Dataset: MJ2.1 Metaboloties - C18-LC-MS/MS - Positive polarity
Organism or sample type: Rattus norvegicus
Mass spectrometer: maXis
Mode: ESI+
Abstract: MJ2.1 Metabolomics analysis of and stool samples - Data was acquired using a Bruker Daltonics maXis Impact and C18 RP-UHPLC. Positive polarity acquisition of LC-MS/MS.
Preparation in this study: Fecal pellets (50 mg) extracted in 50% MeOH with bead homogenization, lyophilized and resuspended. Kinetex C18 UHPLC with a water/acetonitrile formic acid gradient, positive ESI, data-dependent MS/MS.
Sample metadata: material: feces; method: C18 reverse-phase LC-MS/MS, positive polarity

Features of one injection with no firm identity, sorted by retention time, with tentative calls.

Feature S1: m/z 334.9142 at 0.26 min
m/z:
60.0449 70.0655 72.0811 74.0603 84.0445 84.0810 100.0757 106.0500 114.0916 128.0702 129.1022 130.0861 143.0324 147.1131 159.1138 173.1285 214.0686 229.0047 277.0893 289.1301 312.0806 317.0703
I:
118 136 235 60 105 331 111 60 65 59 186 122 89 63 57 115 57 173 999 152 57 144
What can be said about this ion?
By mass alone: 114.0916 C6H12NO+, 106.0500 C3H8NO3+, 84.0810 C5H10N+, 84.0445 C4H6NO+, 74.0603 C3H8NO+, 72.0811 C4H10N+, 70.0655 C4H8N+, 60.0449 C2H6NO+. Commonly read as 84.0810 (lysine or pipecolate immonium), though other structures fit.

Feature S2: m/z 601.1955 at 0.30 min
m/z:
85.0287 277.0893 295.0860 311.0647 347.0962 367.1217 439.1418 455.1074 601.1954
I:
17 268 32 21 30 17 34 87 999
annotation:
[C4H5O2+] [C9H18NaO8+] - - [C12H20NaO10+] [C12H24NaO11+] [C15H28NaO13+] - [precursor]
What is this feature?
Ion C21H38NaO18+, likely [M+Na]+ of C21H38O18; structure open. Class: Glycerolipids. Estimated probability 0.81.

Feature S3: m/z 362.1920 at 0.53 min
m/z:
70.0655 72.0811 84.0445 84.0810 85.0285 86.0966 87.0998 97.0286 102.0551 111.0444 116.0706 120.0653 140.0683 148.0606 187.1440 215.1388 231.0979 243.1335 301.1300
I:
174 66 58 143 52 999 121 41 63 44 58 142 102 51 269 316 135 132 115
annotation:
[C4H8N+] [C4H10N+] [C4H6NO+] [C5H10N+] [C4H5O2+] [C5H12N+] - [C5H5O2+] [C4H8NO2+] [C6H7O2+] [C5H10NO2+] [C4H10NO3+] - [C5H10NO4+] [C9H19N2O2+] [C10H19N2O3+] [C9H15N2O5+] [C11H19N2O4+] -
Which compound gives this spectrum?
Tentatively Leu-Thr-Glu, CC(C)CC(N)C(=O)NC(C(=O)NC(CCC(=O)O)C(=O)O)C(C)O or a related isomer (C15H27N3O7, [M+H]+). Estimated probability 0.51.
Possible structures for C15H27N3O7 [M+H]+ (probability): Leu-Glu-Thr, CC(C)CC(N)C(=O)NC(CCC(=O)O)C(=O)NC(C(=O)O)C(C)O, p=0.09; Ile-Glu-Thr, CCC(C)C(N)C(=O)NC(CCC(=O)O)C(=O)NC(C(=O)O)C(C)O, p=0.05; Leu-Thr-Glu, CC(C)CC(N)C(=O)NC(C(=O)NC(CCC(=O)O)C(=O)O)C(C)O, p=0.04; none of these, p=0.82

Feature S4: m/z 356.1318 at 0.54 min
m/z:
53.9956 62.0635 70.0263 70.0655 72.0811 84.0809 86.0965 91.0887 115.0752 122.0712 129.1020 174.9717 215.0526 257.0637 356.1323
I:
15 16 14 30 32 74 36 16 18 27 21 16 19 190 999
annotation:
- - [CH5NNaO+] [C4H8N+] [C4H10N+] [C5H10N+] [C5H12N+] - [C6H11O2+] - - - [C7H12NaO6+] [C9H14NaO7+ (loss of C5H9NO)] [precursor]
Which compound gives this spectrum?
Ion formula probably C14H23NNaO8+. This ion alone may not settle the call. Estimated probability 0.80.

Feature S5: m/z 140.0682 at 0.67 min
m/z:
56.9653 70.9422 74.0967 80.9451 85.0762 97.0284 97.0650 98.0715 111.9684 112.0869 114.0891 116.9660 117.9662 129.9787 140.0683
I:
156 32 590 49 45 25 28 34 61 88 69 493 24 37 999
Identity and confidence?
No annotation.

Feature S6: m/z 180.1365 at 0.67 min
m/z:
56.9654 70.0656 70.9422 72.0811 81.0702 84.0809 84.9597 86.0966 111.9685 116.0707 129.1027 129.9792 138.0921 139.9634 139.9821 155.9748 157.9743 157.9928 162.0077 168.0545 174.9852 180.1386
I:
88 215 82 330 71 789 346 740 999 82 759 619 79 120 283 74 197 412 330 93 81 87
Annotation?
Ion formula probably C11H18NO+. Some main peaks are unassigned, so the spectrum may be mixed.

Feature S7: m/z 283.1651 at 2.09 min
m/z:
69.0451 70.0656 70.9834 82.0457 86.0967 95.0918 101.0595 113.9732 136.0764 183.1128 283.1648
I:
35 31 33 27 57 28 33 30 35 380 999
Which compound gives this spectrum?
Tentative formulas, best first: C14H23N2O4+ (70% of fragment height). The first would be C14H22N2O4 as [M+H]+. Assuming C14H23N2O4+: peaks explained: 183.1128 C9H15N2O2+, 136.0764 C8H10NO+, 101.0595 C5H9O2+, 86.0967 C5H12N+, 70.0656 C4H8N+, 69.0451 C3H5N2+.

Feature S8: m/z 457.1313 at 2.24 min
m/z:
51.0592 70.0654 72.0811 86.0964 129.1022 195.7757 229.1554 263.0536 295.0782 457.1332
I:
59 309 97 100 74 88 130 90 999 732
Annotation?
Precursor loses C6H10O5 to 295.0782. By mass alone: 86.0964 C5H12N+, 72.0811 C4H10N+, 70.0654 C4H8N+. Commonly read as 70.0654 (proline immonium), though other structures fit.

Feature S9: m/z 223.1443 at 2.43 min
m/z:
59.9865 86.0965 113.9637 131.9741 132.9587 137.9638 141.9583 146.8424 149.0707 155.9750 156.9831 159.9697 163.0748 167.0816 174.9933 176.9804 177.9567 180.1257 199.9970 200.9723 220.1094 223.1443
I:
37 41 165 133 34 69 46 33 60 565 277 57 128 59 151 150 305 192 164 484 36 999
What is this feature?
Precursor loses C4H8 to 167.0816. By mass alone: 167.0816 C8H11N2O2+, 86.0965 C5H12N+.

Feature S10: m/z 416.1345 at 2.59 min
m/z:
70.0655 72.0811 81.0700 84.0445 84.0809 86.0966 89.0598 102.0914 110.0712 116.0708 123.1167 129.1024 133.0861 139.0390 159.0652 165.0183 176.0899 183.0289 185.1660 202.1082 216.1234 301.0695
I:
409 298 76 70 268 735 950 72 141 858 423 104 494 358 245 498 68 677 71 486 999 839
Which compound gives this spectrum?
Tentative formulas, best first: C21H22NO8+ (92% of fragment height). Assuming C21H22NO8+: fragment formulas: 301.0695 C16H13O6+, 202.1082 C9H16NO4+, 183.0289 C8H7O5+, 165.0183 C8H5O4+, 159.0652 C7H11O4+, 139.0390 C7H7O3+, 133.0861 C6H13O3+, 123.1167 C9H15+, 89.0598 C4H9O2+, 81.0700 C6H9+.

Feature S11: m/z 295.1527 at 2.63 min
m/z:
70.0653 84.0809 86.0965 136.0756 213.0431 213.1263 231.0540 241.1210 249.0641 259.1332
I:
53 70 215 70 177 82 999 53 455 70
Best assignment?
By mass alone: 86.0965 C5H12N+, 84.0809 C5H10N+, 70.0653 C4H8N+. Commonly read as 86.0965 (leucine or isoleucine immonium), though other structures fit.

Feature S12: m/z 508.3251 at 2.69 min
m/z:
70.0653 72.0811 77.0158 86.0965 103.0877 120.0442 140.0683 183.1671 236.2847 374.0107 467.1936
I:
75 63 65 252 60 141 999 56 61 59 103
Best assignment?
Tentative formulas, best first: C26H47NNaO7+ (61% of fragment height). By mass alone: 86.0965 C5H12N+, 72.0811 C4H10N+, 70.0653 C4H8N+. Commonly read as 86.0965 (leucine or isoleucine immonium), though other structures fit.

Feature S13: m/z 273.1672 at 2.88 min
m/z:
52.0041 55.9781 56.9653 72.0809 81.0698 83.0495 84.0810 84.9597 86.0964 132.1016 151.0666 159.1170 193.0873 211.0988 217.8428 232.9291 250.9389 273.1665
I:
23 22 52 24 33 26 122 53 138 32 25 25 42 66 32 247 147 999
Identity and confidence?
Reads as inorganic or metal-containing ion. This scan alone may not settle the call. Estimated probability 0.78.

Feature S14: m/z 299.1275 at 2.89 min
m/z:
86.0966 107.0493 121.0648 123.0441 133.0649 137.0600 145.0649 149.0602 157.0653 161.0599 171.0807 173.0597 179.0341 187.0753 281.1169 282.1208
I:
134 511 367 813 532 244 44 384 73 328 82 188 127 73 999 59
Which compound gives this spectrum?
Precursor loses H2O to 281.1169. By mass alone: 123.0441 C7H7O2+, 107.0493 C7H7O+, 86.0966 C5H12N+.

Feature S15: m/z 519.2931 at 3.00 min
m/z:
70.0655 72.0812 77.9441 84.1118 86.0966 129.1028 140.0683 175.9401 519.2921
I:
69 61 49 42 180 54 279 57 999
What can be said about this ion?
By mass alone: 129.1028 C6H13N2O+, 86.0966 C5H12N+, 72.0812 C4H10N+, 70.0655 C4H8N+. Commonly read as 86.0966 (leucine or isoleucine immonium), 70.0655 (proline immonium), though other structures fit.

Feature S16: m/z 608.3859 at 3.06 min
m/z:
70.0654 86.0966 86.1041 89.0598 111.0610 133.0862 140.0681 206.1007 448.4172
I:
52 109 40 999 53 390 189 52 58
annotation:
- - - [C4H9O2+ (*CCOCCO)] - [C6H13O3+ (*CCOCCOCCO)] - - -
Best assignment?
[M+NH4]+ of C26H54O14, probably HO-PEG13-OH, OCCOCCOCCOCCOCCOCCOCCOCCOCCOCCOCCOCCOCCO. Class: Organooxygen compounds. Estimated probability 0.81.
Possible structures for C26H54O14 [M+NH4]+ (probability): HO-PEG13-OH, OCCOCCOCCOCCOCCOCCOCCOCCOCCOCCOCCOCCOCCO, p=0.81; none of these, p=0.19

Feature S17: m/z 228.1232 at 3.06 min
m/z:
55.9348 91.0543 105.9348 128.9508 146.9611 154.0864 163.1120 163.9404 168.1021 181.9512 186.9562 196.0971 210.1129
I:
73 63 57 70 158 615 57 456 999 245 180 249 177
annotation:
- [C7H7+] - - - [C8H12NO2+ (loss of C3H6O2)] - - [C9H14NO2+ (loss of C2H4O2)] - - [C10H14NO3+ (loss of CH4O)] [C11H16NO3+ (loss of H2O)]
Best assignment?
Ion C11H18NO4+, likely [M+H]+ of C11H17NO4; structure open. Estimated probability 0.87.

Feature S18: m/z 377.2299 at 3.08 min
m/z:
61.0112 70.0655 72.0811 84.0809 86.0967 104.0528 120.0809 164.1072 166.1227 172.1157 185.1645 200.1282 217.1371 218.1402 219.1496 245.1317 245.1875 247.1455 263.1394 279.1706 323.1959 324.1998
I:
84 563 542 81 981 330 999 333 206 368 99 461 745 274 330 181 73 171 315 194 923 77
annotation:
- [C4H8N+] [C4H10N+] [C5H10N+] [C5H12N+] - [C8H10N+] [C10H14NO+] [C10H16NO+] - [C10H21N2O+] [C10H18NO3+] - - - - - [C14H19N2O2+] [C14H19N2O3+] [C15H23N2O3+ (loss of C2H10O4)] [C17H27N2O4+ (loss of 3 H2O)] -
What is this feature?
Ion C17H33N2O7+, likely [M+H]+ of C17H32N2O7; structure open. This scan alone may not settle the call. Estimated probability 0.71.

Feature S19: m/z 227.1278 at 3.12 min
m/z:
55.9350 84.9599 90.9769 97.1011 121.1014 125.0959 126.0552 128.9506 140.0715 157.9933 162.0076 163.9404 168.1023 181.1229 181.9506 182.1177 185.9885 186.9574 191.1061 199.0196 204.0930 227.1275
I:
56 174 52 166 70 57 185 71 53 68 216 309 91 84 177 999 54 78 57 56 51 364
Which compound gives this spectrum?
Ion formula probably C12H19O4+. This scan alone may not settle the call. Some main peaks are unassigned, so the spectrum may be mixed.

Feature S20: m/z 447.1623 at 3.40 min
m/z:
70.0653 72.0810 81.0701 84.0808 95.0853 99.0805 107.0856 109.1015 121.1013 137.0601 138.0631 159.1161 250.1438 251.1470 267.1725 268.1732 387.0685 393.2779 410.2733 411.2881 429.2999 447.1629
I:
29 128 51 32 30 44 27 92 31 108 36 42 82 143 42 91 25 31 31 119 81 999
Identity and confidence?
By mass alone: 159.1161 C12H15+, 121.1013 C9H13+, 109.1015 C8H13+, 107.0856 C8H11+, 99.0805 C6H11O+, 95.0853 C7H11+, 84.0808 C5H10N+, 81.0701 C6H9+, 72.0810 C4H10N+, 70.0653 C4H8N+. Commonly read as 84.0808 (lysine or pipecolate immonium), 70.0653 (proline immonium), though other structures fit.

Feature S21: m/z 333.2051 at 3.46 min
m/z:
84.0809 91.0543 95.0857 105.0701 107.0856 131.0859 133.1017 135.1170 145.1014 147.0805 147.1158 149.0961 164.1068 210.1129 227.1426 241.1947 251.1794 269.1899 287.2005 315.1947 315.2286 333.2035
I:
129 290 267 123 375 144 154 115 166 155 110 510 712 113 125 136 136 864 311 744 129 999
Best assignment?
Precursor loses H2O to 315.1947, CH2O2 to 287.2005, CH2O2 + H2O to 269.1899. By mass alone: 145.1014 C11H13+, 135.1170 C10H15+, 133.1017 C10H13+, 131.0859 C10H11+, 107.0856 C8H11+, 105.0701 C8H9+, 95.0857 C7H11+, 91.0543 C7H7+, 84.0809 C5H10N+. Commonly read as 91.0543 (benzyl or tropylium), though other structures fit.

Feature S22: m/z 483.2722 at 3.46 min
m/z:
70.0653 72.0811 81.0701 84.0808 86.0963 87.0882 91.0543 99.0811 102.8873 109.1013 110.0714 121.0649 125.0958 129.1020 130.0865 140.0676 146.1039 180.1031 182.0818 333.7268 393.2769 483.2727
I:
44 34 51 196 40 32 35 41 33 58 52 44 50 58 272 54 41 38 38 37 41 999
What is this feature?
By mass alone: 130.0865 C6H12NO2+, 121.0649 C8H9O+, 109.1013 C8H13+, 99.0811 C6H11O+, 91.0543 C7H7+, 86.0963 C5H12N+, 84.0808 C5H10N+, 81.0701 C6H9+, 72.0811 C4H10N+, 70.0653 C4H8N+. Commonly read as 84.0808 (lysine or pipecolate immonium), 70.0653 (proline immonium), though other structures fit.
